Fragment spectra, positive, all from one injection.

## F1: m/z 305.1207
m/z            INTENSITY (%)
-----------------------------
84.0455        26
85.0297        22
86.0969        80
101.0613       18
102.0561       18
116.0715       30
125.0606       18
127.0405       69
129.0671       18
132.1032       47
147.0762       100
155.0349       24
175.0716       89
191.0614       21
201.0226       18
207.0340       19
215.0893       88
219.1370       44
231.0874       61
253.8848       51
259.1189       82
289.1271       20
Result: Small ions: 147.0762 C5H11N2O3+, 125.0606 C7H9O2+, 102.0561 C4H8NO2+, 86.0969 C5H12N+, 84.0455 C4H6NO+. Often a marker: 86.0969 (leucine or isoleucine immonium), 84.0455 (glutamate or glutamine fragment); isomers are possible. Ranked ion formulas (unconfirmed): C9H17N6O6+ (score 0.09, explains 56%). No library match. Retention 0.7 min.

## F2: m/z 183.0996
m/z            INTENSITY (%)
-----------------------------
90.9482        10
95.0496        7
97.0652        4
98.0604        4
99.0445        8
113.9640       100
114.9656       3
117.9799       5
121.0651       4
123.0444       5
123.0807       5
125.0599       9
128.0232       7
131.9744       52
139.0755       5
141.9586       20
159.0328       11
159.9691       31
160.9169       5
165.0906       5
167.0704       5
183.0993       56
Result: Best ion formula, uncertain: C6H11N6O+. This scan alone may not settle the call. Much of the strong signal is not assigned to this ion. Retention 0.9 min.

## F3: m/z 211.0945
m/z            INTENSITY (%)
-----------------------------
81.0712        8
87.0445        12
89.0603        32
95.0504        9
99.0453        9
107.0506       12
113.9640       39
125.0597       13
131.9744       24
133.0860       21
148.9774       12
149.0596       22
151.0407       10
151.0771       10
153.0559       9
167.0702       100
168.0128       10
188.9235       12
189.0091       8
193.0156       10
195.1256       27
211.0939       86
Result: Small ions: 99.0453 C5H7O2+, 89.0603 C4H9O2+, 87.0445 C4H7O2+. Often a marker: 89.0603 (polyethylene glycol unit); isomers are possible. No formula scored well. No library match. Retention 0.8 min.

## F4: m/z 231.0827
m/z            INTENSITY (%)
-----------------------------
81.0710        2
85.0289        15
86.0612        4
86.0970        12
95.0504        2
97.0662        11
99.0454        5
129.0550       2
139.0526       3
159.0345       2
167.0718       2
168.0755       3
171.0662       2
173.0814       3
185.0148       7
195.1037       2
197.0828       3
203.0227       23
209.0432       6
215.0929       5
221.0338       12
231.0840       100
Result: Small ions: 86.0612 C4H8NO+, 81.0710 C6H9+. No formula scored well. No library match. Retention 0.9 min.

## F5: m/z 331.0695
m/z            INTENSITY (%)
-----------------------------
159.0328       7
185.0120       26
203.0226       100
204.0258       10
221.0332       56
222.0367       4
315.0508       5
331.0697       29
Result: Losses from the precursor: C6H10O4 to 185.0120. Ranked ion formulas (unconfirmed): C12H16N2O7P+ (score 0.25, explains 93%). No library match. Retention 0.9 min.

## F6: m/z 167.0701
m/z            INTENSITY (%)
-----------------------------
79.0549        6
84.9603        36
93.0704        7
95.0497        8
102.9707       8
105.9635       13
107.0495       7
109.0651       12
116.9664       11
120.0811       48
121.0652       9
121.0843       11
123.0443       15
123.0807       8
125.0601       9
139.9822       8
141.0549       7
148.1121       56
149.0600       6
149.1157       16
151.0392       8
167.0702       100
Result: Losses from the precursor: C2H2O to 125.0601, CO2 to 123.0807, CH2O2 to 121.0652, C2H2O3 to 93.0704. Small ions: 95.0497 C6H7O+, 93.0704 C7H9+, 79.0549 C6H7+. No formula scored well. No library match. Retention 0.7 min.

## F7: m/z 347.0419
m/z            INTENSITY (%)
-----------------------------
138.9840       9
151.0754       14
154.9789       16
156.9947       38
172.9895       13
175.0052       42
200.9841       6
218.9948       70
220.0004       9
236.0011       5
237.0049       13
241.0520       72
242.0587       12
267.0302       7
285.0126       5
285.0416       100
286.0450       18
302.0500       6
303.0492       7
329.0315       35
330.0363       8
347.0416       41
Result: Likely metal adduct ion. Retention 0.9 min.

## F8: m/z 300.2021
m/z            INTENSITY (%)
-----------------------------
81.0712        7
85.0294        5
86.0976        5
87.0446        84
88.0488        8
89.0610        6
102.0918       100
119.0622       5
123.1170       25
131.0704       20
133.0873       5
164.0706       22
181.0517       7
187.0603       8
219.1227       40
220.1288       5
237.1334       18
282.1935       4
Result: Best ion formula, uncertain: C12H30NO7+. This spectrum alone may not be enough to confirm it. Retention 0.7 min.

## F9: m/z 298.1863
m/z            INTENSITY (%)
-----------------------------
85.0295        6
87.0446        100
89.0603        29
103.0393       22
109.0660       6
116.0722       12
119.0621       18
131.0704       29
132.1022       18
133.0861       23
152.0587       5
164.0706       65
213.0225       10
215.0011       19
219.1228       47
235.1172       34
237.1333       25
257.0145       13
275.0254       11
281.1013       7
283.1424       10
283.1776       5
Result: C12H28NO7+; most likely C12H24O7 as [M+NH4]+. No structure assigned. This scan alone may not settle the call. Retention 0.8 min.
Structure candidates for C12H24O7 [M+NH4]+, most likely first: CCOC(=O)COCCOCCOCCOCCO (0.43) | none of these (0.57)

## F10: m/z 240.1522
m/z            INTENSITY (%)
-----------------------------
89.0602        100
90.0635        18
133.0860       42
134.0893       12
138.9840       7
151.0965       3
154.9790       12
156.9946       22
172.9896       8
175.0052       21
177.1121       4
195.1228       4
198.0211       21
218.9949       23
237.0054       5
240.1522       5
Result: Likely pentaethylene glycol, OCCOCCOCCOCCOCCO (C10H22O6, [M+H]+). Class: Organooxygen compounds. What was isolated is the M+1 isotope of that ion. Retention 0.9 min.

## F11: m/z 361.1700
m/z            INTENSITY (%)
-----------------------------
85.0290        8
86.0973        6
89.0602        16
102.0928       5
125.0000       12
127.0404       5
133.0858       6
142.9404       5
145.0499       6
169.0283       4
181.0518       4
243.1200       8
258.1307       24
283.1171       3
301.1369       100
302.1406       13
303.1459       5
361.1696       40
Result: Small ions: 89.0602 C4H9O2+, 86.0973 C5H12N+, 85.0290 C4H5O2+. Often a marker: 89.0602 (polyethylene glycol unit); isomers are possible. No formula scored well. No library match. Retention 0.7 min.

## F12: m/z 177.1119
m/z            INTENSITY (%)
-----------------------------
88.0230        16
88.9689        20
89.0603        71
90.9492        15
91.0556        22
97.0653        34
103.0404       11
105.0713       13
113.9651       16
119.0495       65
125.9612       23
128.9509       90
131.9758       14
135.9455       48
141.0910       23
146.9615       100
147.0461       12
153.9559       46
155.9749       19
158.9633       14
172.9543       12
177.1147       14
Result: Losses from the precursor: 2 H2O to 141.0910. Main product ions: 97.0653 C6H9O+, 89.0603 C4H9O2+. Best ion formula, uncertain: C8H17O4+. Much of the strong signal is not assigned to this ion. Retention 0.9 min.

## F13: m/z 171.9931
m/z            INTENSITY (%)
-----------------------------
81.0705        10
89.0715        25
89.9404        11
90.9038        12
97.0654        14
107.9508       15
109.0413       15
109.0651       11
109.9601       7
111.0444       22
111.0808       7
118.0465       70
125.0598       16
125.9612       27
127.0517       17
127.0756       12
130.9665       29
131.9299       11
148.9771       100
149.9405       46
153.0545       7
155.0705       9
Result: Likely inorganic or metal-containing ion. This scan alone may not settle the call. Retention 0.9 min.

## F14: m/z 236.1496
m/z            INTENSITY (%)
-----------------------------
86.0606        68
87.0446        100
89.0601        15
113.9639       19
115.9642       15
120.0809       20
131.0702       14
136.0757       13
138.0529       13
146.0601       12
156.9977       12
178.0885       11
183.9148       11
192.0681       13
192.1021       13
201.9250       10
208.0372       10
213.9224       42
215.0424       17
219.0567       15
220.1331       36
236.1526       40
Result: Fragment formulas: 120.0809 C8H10N+, 89.0601 C4H9O2+, 87.0446 C4H7O2+, 86.0606 C4H8NO+. Best ion formula, uncertain: C10H22NO5+. Retention 0.7 min.
Structure candidates for C10H21NO5 [M+H]+, most likely first: 2-[2-(2-hydroxyethoxy)ethoxy]ethyl 4-aminobutanoate, NCCCC(=O)OCCOCCOCCO (0.22) | N-[2-[2-[2-(2-hydroxyethoxy)ethoxy]ethoxy]ethyl]acetamide, CC(=O)NCCOCCOCCOCCO (0.05) | none of these (0.73)

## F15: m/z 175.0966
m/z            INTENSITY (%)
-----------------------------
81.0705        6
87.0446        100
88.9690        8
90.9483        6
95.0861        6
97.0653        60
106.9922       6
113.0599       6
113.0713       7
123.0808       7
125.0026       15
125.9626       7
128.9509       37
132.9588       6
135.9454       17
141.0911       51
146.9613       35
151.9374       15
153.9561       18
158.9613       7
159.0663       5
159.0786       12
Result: C8H15O4+; most likely C8H14O4 as [M+H]+. No structure assigned. Retention 0.7 min.

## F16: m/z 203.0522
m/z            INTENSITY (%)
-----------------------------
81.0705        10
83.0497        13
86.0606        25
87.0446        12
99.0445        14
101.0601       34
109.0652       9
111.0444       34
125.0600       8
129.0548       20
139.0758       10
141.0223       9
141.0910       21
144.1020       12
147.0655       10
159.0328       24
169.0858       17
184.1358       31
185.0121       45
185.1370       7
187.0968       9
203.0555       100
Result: Small ions: 87.0446 C4H7O2+. No formula scored well. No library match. Retention 0.9 min.

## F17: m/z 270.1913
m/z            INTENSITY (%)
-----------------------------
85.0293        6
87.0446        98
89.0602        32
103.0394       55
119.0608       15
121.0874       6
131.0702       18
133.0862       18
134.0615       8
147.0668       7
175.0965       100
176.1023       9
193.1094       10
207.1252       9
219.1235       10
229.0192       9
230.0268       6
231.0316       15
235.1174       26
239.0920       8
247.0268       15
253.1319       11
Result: C11H28NO6+; most likely C11H24O6 as [M+NH4]+. No structure assigned. This scan alone may not settle the call. Retention 0.8 min.

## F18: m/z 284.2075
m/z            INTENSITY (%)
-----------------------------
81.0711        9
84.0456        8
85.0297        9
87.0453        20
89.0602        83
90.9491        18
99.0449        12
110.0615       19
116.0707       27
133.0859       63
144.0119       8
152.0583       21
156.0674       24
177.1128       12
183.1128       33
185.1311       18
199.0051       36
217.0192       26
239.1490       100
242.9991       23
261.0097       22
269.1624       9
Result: Losses from the precursor: C2H7N to 239.1490. Composition C12H30NO6+; not identified further. Class: Organooxygen compounds. This scan alone may not settle the call. Retention 0.7 min.

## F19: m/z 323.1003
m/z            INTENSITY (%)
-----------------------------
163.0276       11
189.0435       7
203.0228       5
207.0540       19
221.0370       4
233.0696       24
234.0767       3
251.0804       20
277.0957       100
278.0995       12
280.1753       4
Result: Likely metal adduct ion. Retention 1.0 min.

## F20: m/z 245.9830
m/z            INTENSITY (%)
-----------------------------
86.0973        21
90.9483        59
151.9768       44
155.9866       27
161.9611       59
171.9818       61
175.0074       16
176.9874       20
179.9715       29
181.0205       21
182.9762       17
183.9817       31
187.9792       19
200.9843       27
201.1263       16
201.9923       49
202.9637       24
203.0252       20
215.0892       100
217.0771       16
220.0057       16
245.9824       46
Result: Probably not a sample metabolite as such: iron adduct ion, FeC8H6N4O2+. Retention 0.9 min.

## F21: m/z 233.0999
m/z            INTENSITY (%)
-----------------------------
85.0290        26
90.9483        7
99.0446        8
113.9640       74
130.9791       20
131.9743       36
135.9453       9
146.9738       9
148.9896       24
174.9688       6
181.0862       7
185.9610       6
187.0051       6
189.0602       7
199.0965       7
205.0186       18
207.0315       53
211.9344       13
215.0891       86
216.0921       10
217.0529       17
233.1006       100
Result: Losses from the precursor: H2O to 215.0891. No formula scored well. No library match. Retention 0.7 min.

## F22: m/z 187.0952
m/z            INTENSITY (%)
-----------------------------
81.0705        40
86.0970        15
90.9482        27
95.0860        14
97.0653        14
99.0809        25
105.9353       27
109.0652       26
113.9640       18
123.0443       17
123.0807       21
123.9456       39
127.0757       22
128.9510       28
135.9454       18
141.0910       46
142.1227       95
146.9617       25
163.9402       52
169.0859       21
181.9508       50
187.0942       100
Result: Losses from the precursor: H2O to 169.0859, CH2O2 to 141.0910. Small ions: 99.0809 C6H11O+, 97.0653 C6H9O+, 95.0860 C7H11+, 81.0705 C6H9+. No formula scored well. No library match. Retention 0.7 min.

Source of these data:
Source: Homo sapiens
Mass spectrometer: Q Exactive
Preparation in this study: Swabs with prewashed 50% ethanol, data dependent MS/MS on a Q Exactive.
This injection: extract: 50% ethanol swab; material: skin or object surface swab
Title: MS Group 4 Person 4.1 through 4.4
